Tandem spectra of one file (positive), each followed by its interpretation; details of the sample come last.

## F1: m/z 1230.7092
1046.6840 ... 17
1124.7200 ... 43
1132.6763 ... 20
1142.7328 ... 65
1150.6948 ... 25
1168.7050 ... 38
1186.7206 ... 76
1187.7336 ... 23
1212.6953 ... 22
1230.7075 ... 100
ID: Losses from the precursor: H2O to 1212.6953, CO2 to 1186.7206. Retention time: 5.1 min.

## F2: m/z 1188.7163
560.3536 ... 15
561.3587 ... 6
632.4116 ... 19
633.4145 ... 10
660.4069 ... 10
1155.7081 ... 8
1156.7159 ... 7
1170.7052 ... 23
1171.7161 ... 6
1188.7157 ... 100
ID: Losses from the precursor: H2O to 1170.7052. Retention time: 5.0 min.

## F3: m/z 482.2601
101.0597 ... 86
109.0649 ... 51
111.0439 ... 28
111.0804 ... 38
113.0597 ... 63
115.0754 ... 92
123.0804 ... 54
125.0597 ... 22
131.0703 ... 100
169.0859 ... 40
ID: Candidate ion formulas, none certain: C21H40NO11+ (score 0.71, explains 100%); C22H44NO6S2+ (score 0.10, explains 100%). If right, neutral C21H36O11, [M+NH4]+. Assuming C21H40NO11+: fragments: 169.0859 C9H13O3+, 131.0703 C6H11O3+, 125.0597 C7H9O2+, 123.0804 C8H11O+, 115.0754 C6H11O2+, 113.0597 C6H9O2+, 111.0804 C7H11O+, 111.0439 C6H7O2+, 109.0649 C7H9O+, 101.0597 C5H9O2+. Retention time: 4.9 min.

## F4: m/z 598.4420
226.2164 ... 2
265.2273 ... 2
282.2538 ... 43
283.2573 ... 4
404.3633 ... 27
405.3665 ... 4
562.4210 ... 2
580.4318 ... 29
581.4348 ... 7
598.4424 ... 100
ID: Likely formula C32H59N3O7 ([M+H]+, ion C32H60N3O7+). Confidence 0.74. Retention time: 5.3 min.
Assigned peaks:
  598.4424 precursor
  580.4318 C32H58N3O6+ loss of H2O
  562.4210 C32H56N3O5+ loss of 2 H2O
  404.3633 C25H46N3O+
  282.2538 C16H32N3O+
  265.2273 C16H29N2O+
  226.2164 C14H28NO+

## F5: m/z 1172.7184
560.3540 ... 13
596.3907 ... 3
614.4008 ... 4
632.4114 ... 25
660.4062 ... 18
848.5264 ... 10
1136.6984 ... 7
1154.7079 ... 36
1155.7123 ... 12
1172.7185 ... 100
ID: Ion formula probably C63H102N3O17+. Another ion of the same compound would help confirm this. Confidence 0.63. Retention time: 5.0 min.
Assigned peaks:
  1172.7185 precursor
  1154.7079 C63H100N3O16+ loss of H2O
  1136.6984 C63H98N3O15+ loss of 2 H2O
  848.5264 C45H74N3O12+
  660.4062 C32H58N3O11+

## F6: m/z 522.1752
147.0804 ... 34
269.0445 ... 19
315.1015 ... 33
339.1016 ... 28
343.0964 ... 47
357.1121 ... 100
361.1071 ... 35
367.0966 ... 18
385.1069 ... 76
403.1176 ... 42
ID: Likely formula C28H27NO9 ([M+H]+, ion C28H28NO9+). Confidence 0.83. Retention time: 4.9 min.
Assigned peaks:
  403.1176 C24H19O6+
  385.1069 C24H17O5+
  361.1071 C22H17O5+
  357.1121 C23H17O4+
  343.0964 C22H15O4+
  339.1016 C23H15O3+
  315.1015 C21H15O3+
  269.0445 C15H9O5+
  147.0804 C10H11O+

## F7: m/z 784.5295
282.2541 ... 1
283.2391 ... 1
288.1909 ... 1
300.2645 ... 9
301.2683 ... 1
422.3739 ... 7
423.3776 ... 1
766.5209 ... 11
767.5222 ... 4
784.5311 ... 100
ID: Losses from the precursor: H2O to 766.5209. Retention time: 4.8 min.

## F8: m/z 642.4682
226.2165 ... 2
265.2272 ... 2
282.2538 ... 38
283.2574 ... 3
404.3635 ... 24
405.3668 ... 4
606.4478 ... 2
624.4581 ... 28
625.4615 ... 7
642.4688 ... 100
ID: Ion formula probably C34H64N3O8+. Confidence 0.53. Retention time: 5.2 min.
Assigned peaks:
  642.4688 precursor
  624.4581 C34H62N3O7+ loss of H2O
  606.4478 C34H60N3O6+ loss of 2 H2O
  404.3635 C25H46N3O+
  282.2538 C16H32N3O+
  265.2272 C16H29N2O+
  226.2165 C14H28NO+

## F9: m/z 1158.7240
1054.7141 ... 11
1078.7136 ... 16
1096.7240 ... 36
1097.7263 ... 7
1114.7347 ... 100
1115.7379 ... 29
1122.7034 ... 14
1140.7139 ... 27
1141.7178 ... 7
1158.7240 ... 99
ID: Losses from the precursor: H2O to 1140.7139, 2 H2O to 1122.7034, CO2 to 1114.7347. Retention time: 5.0 min.

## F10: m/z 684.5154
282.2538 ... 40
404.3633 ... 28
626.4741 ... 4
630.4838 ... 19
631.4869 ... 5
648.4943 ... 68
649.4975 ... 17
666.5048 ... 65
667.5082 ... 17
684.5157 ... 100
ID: Losses from the precursor: H2O to 666.5048, 2 H2O to 648.4943, 3 H2O to 630.4838. Retention time: 5.2 min.

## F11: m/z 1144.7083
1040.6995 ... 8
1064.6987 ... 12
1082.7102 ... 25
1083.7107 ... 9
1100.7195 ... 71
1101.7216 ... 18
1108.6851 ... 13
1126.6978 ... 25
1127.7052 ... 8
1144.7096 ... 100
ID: Losses from the precursor: H2O to 1126.6978, 2 H2O to 1108.6851, CO2 to 1100.7195. Retention time: 5.0 min.

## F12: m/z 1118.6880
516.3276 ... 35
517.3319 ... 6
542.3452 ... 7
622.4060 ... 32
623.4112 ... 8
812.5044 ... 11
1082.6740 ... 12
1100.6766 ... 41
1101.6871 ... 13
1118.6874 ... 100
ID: Losses from the precursor: H2O to 1100.6766. Retention time: 5.0 min.

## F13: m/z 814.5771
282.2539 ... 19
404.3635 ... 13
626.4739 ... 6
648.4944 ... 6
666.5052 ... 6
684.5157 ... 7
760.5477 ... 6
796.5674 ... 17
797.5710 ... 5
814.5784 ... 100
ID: Losses from the precursor: H2O to 796.5674, 3 H2O to 760.5477. Retention time: 5.3 min.

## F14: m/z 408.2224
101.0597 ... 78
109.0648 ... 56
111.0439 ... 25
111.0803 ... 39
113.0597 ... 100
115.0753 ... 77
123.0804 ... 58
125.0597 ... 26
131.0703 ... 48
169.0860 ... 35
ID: Likely formula C18H30O9 ([M+NH4]+, ion C18H34NO9+). Confidence 0.76. Retention time: 4.8 min.
Assigned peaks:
  169.0860 C9H13O3+
  131.0703 C6H11O3+
  125.0597 C7H9O2+
  123.0804 C8H11O+
  115.0753 C6H11O2+
  113.0597 C6H9O2+
  111.0803 C7H11O+
  111.0439 C6H7O2+
  109.0648 C7H9O+
  101.0597 C5H9O2+

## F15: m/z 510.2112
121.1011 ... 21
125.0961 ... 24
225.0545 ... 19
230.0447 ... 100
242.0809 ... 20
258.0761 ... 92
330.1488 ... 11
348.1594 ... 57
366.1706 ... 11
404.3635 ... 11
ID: Likely Hygrocin D, CCC1C=CC(O)C(C)OC(=O)C(C)=CC2C(=O)NC3=CC(=O)c4c(cc(C)c(O)c4C(=O)CC1)C32O or a close isomer (C28H31NO8, [M+H]+). Confidence 0.76. Retention time: 5.1 min.
Assigned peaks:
  366.1706 C22H24NO4+
  348.1594 C22H22NO3+
  330.1488 C22H20NO2+
  258.0761 C14H12NO4+
  242.0809 C14H12NO3+
  230.0447 C12H8NO4+
  225.0545 C14H9O3+
  125.0961 C8H13O+
  121.1011 C9H13+

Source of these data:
Sample origin: Streptomyces sp.
MS platform: Q Exactive
Time: 14 days
Method: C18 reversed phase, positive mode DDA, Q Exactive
Material: culture extract
Extract: methanol
Medium: ISP-2 agar
Project: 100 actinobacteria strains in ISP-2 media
